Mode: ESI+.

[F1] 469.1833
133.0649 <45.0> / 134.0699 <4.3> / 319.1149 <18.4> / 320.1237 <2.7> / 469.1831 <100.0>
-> Ion formula probably C24H30NaO8+. RT 4.2 min.
Peaks: 469.1831: precursor; 319.1149: C15H20NaO6+; 133.0649: C9H9O+

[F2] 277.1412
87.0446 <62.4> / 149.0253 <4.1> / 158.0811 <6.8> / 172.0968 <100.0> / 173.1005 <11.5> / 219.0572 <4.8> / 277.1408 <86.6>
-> Ion formula probably C14H22NaO4+. This ion alone may not settle the call. RT 4.2 min.

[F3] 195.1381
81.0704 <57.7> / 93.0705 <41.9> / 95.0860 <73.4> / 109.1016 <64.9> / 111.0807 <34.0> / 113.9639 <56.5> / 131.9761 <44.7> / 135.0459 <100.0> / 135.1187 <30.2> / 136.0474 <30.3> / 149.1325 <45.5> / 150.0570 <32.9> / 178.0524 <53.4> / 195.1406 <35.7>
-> C12H19O2+; most likely C12H18O2 as [M+H]+. No structure assigned. RT 4.2 min.

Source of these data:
Organism: Zea mays
Instrument: Q-Exactive
Study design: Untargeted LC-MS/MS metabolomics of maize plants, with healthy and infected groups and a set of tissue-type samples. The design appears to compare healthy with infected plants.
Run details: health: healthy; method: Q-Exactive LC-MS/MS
Title: 3D-Maize I
